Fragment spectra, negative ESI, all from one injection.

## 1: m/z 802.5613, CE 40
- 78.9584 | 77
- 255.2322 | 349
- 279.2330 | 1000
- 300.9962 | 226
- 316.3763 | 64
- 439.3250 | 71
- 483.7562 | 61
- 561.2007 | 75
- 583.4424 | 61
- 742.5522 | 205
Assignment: The ion is C43H81NO10P-. Retention time: 684 s.

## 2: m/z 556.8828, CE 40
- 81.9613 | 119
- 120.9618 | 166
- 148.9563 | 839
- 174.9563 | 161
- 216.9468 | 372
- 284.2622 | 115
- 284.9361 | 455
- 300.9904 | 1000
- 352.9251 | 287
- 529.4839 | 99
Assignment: Reads as inorganic or metal-containing ion. Retention time: 685 s.

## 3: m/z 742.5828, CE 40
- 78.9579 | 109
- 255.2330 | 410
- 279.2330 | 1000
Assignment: Ion formula probably C42H80NO9-. The spectrum may be mixed. Retention time: 684 s.

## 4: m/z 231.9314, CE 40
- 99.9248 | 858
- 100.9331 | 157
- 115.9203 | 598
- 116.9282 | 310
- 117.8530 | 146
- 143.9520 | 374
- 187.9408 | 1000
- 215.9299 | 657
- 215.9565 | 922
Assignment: Reads as inorganic or metal-containing ion. Retention time: 684 s.

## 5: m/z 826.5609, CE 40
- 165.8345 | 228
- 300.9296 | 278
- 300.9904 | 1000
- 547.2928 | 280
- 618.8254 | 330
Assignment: Ion formula probably C45H81NO10P-. Retention time: 684 s.

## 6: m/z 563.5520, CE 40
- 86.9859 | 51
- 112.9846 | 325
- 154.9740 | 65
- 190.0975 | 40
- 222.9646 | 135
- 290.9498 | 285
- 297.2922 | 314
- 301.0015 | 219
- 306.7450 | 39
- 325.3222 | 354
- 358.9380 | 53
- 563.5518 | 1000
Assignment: Reads as inorganic or metal-containing ion. Retention time: 680 s.

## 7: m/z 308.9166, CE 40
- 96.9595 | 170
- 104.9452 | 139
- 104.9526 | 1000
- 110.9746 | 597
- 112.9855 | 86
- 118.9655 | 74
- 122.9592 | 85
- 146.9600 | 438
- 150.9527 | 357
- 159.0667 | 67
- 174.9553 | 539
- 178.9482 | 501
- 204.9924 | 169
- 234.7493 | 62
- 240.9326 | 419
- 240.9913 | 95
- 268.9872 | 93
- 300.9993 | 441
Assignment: Reads as inorganic or metal-containing ion. The spectrum may be mixed. Retention time: 684 s.

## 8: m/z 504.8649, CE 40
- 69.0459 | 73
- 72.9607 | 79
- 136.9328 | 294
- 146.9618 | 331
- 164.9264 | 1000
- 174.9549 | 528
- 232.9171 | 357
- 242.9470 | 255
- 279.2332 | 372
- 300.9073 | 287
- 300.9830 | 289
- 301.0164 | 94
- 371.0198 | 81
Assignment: Reads as inorganic or metal-containing ion. Retention time: 685 s.

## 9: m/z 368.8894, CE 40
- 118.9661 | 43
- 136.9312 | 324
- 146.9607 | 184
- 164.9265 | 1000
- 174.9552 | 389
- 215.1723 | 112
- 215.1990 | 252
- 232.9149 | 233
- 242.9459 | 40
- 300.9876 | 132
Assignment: Reads as inorganic or metal-containing ion. Retention time: 684 s.

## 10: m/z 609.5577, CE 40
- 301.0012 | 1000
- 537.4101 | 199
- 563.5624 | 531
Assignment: Ion formula probably C37H73N2O4-. A better scan would help confirm this. Much of the strong signal is not assigned to this ion. Retention time: 681 s.

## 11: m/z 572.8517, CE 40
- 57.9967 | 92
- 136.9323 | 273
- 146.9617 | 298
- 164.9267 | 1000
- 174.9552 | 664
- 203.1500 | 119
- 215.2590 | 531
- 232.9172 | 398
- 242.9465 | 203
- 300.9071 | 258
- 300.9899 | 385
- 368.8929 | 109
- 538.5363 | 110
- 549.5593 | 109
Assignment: Reads as inorganic or metal-containing ion. Retention time: 683 s.

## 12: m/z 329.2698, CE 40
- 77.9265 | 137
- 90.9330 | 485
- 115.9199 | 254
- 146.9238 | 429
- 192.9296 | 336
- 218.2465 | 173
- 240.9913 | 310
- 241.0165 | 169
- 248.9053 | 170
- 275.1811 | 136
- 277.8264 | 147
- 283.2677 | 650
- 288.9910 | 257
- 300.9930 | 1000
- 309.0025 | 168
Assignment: Ion formula probably C19H37O4-. Much of the strong signal is not assigned to this ion. Retention time: 677 s.

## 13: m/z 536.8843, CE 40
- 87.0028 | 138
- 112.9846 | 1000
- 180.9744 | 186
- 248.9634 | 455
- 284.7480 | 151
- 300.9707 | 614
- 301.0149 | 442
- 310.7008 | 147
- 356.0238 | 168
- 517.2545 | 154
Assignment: Reads as inorganic or metal-containing ion. Retention time: 681 s.

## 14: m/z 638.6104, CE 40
- 181.8924 | 69
- 214.1459 | 82
- 214.1706 | 1000 "C16H22-•"
- 267.2352 | 146
- 300.9661 | 147
- 301.0085 | 253
- 338.3451 | 71
- 339.3304 | 111
- 394.3753 | 123
- 444.5392 | 65
- 638.6079 | 515 "C40H80NO4- precursor"
Assignment: A weak lead: Cer 40:0;O3, C40H81NO4, [M-H]-. Retention time: 677 s.

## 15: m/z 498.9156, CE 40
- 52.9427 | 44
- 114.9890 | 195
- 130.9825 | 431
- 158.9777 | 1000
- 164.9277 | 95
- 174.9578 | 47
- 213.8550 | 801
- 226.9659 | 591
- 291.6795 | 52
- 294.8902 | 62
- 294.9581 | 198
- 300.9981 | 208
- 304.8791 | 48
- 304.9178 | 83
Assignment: Reads as inorganic or metal-containing ion. Retention time: 683 s.

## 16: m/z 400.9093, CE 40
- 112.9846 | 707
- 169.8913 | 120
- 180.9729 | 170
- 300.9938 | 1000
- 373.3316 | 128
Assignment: Reads as inorganic or metal-containing ion. A better scan would help confirm this. Retention time: 677 s.

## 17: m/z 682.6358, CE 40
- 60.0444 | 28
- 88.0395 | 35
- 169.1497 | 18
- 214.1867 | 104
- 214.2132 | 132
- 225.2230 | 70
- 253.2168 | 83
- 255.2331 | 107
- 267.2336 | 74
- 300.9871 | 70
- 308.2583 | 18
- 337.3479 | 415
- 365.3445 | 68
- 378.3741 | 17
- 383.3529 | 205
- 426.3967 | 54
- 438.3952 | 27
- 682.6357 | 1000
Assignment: No confident formula. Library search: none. Retention time: 681 s.

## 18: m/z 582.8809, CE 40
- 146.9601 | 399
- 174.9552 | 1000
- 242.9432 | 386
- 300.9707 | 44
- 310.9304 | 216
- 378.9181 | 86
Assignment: Reads as inorganic or metal-containing ion. Retention time: 682 s.

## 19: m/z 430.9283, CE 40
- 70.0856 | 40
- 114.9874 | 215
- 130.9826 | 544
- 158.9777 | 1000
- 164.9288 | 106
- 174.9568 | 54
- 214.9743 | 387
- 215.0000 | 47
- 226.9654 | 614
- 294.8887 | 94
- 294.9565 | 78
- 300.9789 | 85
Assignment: Reads as inorganic or metal-containing ion. Retention time: 684 s.

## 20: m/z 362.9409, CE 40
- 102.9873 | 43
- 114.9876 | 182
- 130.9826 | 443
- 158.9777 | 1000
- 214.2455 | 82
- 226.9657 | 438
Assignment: Reads as inorganic or metal-containing ion. Retention time: 682 s.

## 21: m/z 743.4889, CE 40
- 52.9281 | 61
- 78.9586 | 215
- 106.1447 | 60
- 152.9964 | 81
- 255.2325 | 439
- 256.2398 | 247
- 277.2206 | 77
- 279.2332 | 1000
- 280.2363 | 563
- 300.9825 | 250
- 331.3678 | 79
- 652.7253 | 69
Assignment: Ion formula probably C40H72O10P-. A better scan would help confirm this. The spectrum may be mixed. Retention time: 677 s.

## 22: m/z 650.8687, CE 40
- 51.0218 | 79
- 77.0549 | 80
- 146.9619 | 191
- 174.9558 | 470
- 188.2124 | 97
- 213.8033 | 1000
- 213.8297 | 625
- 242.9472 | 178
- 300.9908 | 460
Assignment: Reads as inorganic or metal-containing ion. Retention time: 683 s.

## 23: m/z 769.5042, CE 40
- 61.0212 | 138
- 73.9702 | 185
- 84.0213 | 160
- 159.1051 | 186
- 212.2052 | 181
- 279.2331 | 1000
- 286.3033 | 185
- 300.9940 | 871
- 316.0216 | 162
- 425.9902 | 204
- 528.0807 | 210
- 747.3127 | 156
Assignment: Ion formula probably C42H74O10P-. Much of the strong signal is not assigned to this ion. Retention time: 678 s.

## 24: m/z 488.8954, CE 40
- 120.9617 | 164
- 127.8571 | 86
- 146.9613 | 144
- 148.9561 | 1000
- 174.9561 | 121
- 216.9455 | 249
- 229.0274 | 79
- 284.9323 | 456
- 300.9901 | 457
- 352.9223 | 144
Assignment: Reads as inorganic or metal-containing ion. Retention time: 685 s.

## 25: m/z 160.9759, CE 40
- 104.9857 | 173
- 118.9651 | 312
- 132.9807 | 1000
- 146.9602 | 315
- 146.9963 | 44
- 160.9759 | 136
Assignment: Losses from the precursor: CO to 132.9807, C2H2O to 118.9651. No confident formula. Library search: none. Retention time: 685 s.

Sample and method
Organism or sample type: Triticum aestivum
MS platform: Thermo Q Exactive HF-X Orbitrap
Sample metadata: strain: Zhoumai 22; method: negative polarity, C18; extract: 80% methanol; material: grain; sample source: wheat grains; cultivar: ZM22
Title: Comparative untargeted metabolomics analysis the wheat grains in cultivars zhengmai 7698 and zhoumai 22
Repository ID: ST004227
